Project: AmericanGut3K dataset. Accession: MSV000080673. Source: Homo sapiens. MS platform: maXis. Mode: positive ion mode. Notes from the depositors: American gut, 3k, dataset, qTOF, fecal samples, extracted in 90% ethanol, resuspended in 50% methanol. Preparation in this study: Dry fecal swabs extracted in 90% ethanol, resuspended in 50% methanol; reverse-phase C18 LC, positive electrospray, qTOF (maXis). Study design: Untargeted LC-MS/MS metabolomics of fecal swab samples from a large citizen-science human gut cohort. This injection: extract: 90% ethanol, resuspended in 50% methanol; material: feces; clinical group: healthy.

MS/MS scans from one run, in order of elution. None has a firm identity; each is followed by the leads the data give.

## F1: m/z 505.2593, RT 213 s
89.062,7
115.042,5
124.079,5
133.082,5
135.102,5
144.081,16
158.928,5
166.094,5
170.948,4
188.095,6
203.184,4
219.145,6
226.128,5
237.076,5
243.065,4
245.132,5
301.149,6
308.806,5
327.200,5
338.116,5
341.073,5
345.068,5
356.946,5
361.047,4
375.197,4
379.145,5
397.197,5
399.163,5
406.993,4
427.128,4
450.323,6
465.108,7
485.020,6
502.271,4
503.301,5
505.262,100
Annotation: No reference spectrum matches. Formula: undetermined. Small ions: 144.081 C10H10N+, 135.102 C6H15O3+.

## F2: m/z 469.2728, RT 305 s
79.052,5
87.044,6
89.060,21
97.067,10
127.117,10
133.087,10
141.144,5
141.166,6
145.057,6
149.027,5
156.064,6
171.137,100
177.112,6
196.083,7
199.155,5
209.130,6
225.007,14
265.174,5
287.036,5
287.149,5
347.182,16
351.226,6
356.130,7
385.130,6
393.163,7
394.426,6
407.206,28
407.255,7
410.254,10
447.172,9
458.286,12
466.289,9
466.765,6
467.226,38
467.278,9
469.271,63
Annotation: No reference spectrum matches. Formula: undetermined. Small ions: 89.060 C4H9O2+, 87.044 C4H7O2+.

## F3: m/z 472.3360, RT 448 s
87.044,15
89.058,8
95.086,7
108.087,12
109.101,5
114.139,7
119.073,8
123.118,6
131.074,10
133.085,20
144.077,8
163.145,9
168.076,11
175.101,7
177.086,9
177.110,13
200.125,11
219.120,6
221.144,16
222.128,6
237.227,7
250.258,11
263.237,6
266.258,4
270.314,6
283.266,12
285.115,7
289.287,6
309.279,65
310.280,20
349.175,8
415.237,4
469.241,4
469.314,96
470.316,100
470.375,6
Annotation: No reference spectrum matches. Formula: undetermined. Small ions: 168.076 C7H10N3O2+, 95.086 C7H11+, 87.044 C4H7O2+.

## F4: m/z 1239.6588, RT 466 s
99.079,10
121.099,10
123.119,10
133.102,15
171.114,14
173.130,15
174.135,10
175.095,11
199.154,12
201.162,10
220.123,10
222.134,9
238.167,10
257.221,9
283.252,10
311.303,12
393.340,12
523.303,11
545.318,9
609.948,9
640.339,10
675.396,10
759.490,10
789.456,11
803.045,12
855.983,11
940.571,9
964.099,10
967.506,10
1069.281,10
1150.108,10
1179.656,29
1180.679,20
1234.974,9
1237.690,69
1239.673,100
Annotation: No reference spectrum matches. Formula: undetermined.

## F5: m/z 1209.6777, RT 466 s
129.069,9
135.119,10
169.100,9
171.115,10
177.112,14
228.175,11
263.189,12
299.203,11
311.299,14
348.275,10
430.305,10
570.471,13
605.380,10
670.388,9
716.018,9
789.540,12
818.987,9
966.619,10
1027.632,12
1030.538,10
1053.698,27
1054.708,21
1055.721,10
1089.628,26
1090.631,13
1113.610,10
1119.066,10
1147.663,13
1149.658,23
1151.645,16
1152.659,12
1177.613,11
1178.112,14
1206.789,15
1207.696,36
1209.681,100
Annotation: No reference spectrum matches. Formula: undetermined. Precursor loses C2H4O2 to 1149.658. Small ions: 169.100 C13H13+, 129.069 C10H9+.

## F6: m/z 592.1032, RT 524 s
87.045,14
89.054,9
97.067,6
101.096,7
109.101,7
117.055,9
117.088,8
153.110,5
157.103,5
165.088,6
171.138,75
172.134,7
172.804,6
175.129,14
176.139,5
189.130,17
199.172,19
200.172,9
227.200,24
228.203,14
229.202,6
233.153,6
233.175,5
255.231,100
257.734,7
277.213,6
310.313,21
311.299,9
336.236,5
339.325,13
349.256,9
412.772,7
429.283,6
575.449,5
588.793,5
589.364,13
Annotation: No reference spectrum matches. Formula: undetermined. Small ions: 172.134 C9H18NO2+, 117.055 C5H9O3+, 109.101 C8H13+, 87.045 C4H7O2+.

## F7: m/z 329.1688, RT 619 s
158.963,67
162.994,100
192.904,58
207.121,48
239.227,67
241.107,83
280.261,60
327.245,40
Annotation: Ion formula probably C19H25N2OS+.

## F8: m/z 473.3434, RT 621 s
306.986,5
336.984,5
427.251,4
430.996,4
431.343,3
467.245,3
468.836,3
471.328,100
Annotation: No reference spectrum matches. Ranked ion formulas (unconfirmed): C24H50NaO7+, score 0.10.

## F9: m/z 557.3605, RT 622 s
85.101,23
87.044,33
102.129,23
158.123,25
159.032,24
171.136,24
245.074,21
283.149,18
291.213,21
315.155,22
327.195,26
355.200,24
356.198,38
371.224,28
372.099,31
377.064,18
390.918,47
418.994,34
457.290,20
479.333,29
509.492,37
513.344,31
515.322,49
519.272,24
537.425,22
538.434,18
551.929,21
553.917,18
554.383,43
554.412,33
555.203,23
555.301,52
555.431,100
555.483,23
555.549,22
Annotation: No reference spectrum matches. Formula: undetermined. Small ions: 87.044 C4H7O2+, 85.101 C6H13+.
